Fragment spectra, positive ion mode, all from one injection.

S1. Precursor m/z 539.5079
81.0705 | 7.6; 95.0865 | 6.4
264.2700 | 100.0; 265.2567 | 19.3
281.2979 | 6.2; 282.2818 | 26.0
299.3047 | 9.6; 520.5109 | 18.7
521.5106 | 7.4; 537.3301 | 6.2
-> Ion formula probably C34H67O4+. A better scan would help confirm this. Much of the strong signal is not assigned to this ion. RT 9.8 min.

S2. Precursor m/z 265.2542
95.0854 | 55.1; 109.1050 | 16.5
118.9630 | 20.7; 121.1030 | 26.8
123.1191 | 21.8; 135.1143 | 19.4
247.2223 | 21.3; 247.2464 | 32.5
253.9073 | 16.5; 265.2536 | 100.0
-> Ion formula C18H33O+; adduct and structure open. RT 9.7 min.

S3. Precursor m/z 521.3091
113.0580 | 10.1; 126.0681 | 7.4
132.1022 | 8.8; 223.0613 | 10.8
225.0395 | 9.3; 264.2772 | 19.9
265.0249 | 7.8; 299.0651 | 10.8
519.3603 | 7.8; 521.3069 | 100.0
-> Likely siloxane background ion. A better scan would help confirm this. Confidence 0.92. RT 9.9 min.

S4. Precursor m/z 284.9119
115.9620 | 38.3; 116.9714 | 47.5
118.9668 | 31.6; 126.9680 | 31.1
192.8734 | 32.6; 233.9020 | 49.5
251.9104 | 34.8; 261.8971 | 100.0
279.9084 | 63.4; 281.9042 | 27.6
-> Likely inorganic or metal-containing ion. Confidence 0.65. RT 9.8 min.

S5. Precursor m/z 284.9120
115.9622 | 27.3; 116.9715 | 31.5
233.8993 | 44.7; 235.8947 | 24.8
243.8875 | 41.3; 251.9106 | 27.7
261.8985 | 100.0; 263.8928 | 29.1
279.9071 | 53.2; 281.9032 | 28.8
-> Likely inorganic or metal-containing ion. Confidence 0.65. RT 9.8 min.

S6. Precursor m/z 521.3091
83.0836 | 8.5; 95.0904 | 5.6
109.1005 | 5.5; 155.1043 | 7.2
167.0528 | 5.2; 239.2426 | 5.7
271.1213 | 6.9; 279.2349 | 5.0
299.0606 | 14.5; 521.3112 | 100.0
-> Likely siloxane background ion. A better scan would help confirm this. Confidence 0.93. RT 9.7 min.

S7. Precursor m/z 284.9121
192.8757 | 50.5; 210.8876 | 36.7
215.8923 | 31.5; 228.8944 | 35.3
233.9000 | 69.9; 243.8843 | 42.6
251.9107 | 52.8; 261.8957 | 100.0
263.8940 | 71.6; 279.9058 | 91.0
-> Likely inorganic or metal-containing ion. Confidence 0.80. RT 9.7 min.

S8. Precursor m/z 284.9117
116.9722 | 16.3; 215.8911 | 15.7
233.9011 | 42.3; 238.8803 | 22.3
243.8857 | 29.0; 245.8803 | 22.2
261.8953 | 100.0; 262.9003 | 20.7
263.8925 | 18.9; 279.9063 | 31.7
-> Likely inorganic or metal-containing ion. Confidence 0.80. RT 9.9 min.

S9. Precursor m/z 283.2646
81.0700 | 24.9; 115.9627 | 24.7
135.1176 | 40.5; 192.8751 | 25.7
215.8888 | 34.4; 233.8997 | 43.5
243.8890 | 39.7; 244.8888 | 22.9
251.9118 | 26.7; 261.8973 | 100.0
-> Ion formula probably C18H35O2+. Much of the strong signal is not assigned to this ion. RT 9.7 min.

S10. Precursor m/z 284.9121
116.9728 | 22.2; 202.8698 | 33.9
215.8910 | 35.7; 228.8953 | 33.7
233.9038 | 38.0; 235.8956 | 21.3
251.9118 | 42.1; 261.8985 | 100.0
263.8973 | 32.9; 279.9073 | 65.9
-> Likely inorganic or metal-containing ion. Confidence 0.80. RT 9.9 min.

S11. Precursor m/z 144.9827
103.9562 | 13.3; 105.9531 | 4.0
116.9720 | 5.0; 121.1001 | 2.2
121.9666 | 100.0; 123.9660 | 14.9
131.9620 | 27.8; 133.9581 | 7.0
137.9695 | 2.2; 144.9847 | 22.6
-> Likely inorganic or metal-containing ion. Confidence 0.80. RT 9.9 min.

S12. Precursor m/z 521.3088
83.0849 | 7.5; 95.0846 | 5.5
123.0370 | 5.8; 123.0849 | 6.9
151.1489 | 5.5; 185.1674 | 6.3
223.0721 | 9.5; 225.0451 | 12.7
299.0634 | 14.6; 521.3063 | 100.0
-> Likely siloxane background ion. A better scan would help confirm this. Confidence 0.93. RT 9.7 min.

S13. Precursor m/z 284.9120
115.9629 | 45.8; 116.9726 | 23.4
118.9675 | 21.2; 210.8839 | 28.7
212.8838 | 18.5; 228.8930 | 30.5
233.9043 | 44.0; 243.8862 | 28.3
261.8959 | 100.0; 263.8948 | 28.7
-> Likely inorganic or metal-containing ion. Confidence 0.65. RT 9.7 min.

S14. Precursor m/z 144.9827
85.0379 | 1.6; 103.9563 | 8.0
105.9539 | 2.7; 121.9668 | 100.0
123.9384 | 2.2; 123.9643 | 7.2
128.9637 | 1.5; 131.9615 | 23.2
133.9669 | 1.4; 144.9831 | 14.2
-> Likely inorganic or metal-containing ion. Confidence 0.80. RT 10.0 min.

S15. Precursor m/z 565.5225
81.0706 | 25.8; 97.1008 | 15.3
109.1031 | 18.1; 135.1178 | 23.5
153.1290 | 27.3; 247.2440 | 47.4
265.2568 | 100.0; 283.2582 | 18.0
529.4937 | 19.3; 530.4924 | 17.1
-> Ion formula C36H69O4+; adduct and structure open. A better scan would help confirm this. RT 9.6 min.

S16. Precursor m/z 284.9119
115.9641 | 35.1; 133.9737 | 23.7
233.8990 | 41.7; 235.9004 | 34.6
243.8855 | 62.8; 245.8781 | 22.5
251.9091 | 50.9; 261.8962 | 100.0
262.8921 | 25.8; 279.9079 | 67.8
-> Likely inorganic or metal-containing ion. Confidence 0.65. RT 9.9 min.

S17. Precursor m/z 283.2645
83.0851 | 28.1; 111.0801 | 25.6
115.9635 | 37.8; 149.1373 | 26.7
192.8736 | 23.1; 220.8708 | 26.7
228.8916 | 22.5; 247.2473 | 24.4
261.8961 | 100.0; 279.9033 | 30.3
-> Ion formula C18H35O2+; adduct and structure open. Much of the strong signal is not assigned to this ion. RT 9.8 min.

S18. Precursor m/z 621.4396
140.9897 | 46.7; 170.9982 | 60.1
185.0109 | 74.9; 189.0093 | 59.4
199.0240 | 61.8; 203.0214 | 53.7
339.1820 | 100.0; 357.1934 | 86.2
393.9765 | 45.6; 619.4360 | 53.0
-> No confident match or formula. RT 9.7 min.

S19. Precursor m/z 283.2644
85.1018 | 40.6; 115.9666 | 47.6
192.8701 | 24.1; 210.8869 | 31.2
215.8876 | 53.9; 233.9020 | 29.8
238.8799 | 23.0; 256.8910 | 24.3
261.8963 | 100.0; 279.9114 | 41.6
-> Ion formula probably C18H35O2+. Much of the strong signal is not assigned to this ion. RT 9.7 min.

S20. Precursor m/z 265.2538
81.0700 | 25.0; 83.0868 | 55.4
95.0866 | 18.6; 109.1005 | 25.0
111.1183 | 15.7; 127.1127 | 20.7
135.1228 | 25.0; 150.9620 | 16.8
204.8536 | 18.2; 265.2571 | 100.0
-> Low-mass fragments fit 127.1127 C8H15O+, 109.1005 C8H13+, 95.0866 C7H11+, 81.0700 C6H9+. RT 9.7 min.

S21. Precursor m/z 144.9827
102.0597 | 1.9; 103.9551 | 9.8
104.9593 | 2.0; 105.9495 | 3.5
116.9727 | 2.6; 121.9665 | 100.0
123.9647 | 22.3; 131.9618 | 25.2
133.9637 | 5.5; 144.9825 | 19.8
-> Likely inorganic or metal-containing ion. Confidence 0.80. RT 10.0 min.

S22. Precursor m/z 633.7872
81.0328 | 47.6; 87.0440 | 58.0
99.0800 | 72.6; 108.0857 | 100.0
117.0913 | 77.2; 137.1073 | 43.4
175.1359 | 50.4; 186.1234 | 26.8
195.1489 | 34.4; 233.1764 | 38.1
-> Low-mass fragments fit 137.1073 C8H13N2+, 87.0440 C4H7O2+. RT 9.8 min.

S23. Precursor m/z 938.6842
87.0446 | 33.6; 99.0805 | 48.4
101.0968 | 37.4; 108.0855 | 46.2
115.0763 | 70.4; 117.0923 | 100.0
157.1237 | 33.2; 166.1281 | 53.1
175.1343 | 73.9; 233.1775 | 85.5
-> Low-mass fragments fit 115.0763 C6H11O2+, 101.0968 C6H13O+, 87.0446 C4H7O2+. RT 9.8 min.

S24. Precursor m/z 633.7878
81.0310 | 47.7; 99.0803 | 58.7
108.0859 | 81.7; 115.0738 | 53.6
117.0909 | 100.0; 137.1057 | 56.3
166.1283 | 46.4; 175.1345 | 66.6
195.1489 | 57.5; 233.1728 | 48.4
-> Unassigned. RT 9.8 min.

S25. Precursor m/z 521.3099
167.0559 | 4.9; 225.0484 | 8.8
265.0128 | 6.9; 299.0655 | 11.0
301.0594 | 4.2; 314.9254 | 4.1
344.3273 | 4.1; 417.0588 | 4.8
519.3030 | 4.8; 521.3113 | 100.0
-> No confident match or formula. RT 9.9 min.

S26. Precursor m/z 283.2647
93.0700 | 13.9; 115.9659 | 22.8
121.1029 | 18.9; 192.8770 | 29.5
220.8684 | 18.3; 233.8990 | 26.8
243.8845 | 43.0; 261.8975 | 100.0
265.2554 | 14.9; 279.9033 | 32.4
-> Ion formula probably C18H35O2+. Much of the strong signal is not assigned to this ion. RT 9.8 min.

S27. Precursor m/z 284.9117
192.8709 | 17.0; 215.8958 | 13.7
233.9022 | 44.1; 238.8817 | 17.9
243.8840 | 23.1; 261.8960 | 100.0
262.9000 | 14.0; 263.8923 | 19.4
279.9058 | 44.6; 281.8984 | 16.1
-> Likely inorganic or metal-containing ion. Confidence 0.65. RT 9.9 min.

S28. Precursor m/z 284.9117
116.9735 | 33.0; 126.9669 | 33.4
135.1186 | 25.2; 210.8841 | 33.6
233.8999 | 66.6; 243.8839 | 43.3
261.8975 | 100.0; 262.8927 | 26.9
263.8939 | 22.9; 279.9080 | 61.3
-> Likely inorganic or metal-containing ion. Confidence 0.65. RT 9.8 min.

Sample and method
Species: Homo sapiens
Acquired on: maXis
Preparation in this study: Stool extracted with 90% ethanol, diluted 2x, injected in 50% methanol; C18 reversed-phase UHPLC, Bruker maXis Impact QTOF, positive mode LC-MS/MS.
Run details: treatment: antibiotic use: <1 month; extract: 90% ethanol; cesarean delivery: No; material: stool; clinical group: rotavirus vaccine non-responder
Dataset: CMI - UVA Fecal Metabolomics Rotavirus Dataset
Tags: CMI, GNPS, Fecal, Metabolomics
Repository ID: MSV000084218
